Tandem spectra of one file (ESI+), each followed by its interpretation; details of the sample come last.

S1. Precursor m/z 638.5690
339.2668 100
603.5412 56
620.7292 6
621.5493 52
Best ion formula, uncertain: C39H76NO5+. Retention 23.1 min.

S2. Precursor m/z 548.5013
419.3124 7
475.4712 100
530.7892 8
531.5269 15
Composition C35H66NO3+; not identified further. A better scan would help confirm this. Retention 23.2 min.

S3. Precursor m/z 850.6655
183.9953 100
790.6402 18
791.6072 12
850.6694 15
Tentatively the lipid PC 42:3 (C50H94NO8P, [M+H-H2O]+). A better scan would help confirm this. Retention 22.9 min.

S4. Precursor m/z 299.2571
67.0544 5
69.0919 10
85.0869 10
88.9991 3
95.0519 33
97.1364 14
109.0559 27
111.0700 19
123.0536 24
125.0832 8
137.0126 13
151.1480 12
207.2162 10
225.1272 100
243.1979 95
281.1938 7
Best ion formula, uncertain: C18H35O3+. Some main peaks are unassigned, so the spectrum may be mixed. Retention 22.5 min.

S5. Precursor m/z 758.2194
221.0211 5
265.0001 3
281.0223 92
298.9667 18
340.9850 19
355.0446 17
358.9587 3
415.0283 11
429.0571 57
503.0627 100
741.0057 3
Reads as siloxane background ion. A better scan would help confirm this. Retention 22.6 min.

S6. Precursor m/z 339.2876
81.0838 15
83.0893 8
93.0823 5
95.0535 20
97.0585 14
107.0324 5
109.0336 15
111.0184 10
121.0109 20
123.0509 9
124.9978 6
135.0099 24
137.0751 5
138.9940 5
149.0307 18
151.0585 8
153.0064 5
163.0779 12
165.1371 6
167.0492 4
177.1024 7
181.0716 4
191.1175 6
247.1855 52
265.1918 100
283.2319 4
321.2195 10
Composition C21H39O3+; not identified further. A better scan would help confirm this. Some main peaks are unassigned, so the spectrum may be mixed. Retention 23.1 min.

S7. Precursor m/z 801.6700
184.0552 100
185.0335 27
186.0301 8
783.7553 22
Best ion formula, uncertain: C46H92N2O6P+. What was isolated is the M+2 isotope of that ion. Retention 22.4 min.

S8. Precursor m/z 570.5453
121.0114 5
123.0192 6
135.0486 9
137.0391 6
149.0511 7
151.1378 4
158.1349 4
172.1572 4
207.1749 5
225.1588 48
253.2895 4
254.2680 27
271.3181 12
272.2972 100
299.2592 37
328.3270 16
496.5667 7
Best ion formula, uncertain: C35H72NO4+. A better scan would help confirm this. Retention 22.5 min.

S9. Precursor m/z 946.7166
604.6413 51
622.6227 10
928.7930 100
Composition C52H100NO13+; not identified further. A better scan would help confirm this. Some main peaks are unassigned, so the spectrum may be mixed. Retention 22.9 min.

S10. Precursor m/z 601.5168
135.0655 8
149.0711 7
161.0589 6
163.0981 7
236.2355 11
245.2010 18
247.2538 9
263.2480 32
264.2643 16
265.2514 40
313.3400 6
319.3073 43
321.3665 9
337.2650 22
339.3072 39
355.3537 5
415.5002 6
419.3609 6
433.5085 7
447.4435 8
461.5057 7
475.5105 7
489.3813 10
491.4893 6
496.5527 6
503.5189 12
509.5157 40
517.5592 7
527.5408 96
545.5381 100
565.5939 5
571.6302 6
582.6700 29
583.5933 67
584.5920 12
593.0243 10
Best ion formula, uncertain: C39H69O4+. A better scan would help confirm this. Some main peaks are unassigned, so the spectrum may be mixed. Retention 22.4 min.

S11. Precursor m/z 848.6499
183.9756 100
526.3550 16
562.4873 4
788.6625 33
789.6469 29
Best ion formula, uncertain: C50H91NO7P+. A better scan would help confirm this. Retention 22.5 min.

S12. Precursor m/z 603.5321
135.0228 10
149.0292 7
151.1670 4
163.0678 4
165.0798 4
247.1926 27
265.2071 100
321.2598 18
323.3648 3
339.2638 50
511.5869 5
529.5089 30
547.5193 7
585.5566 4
Best ion formula, uncertain: C39H71O4+. A better scan would help confirm this. Some main peaks are unassigned, so the spectrum may be mixed. Retention 23.2 min.

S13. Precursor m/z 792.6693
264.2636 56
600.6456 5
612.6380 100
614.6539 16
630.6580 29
Best ion formula, uncertain: C48H90NO7+. A better scan would help confirm this. Retention 23.3 min.

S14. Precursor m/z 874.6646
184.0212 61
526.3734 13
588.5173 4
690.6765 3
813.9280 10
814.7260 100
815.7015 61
Composition C52H93NO7P+; not identified further. A better scan would help confirm this. Some main peaks are unassigned, so the spectrum may be mixed. Retention 22.8 min.

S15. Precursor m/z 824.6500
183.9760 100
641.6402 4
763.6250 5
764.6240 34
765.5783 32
Composition C48H91NO7P+; not identified further. A better scan would help confirm this. Retention 22.4 min.

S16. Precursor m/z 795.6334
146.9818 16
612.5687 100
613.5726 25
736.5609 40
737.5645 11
Likely formula C44H89N2O6P ([M+Na]+, ion C44H89N2NaO6P+). Likely class: Sphingolipids. Retention 22.5 min.

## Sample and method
Organism or sample type: Homo sapiens
MS platform: LTQ Velos ETD
Study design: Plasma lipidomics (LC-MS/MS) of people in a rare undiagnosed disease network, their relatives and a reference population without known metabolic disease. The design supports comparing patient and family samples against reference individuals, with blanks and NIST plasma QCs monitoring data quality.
Run details: material: blood plasma; clinical group: undiagnosed disease network participant (proband or relative); method: LC-MS/MS lipidomics positive mode
Project: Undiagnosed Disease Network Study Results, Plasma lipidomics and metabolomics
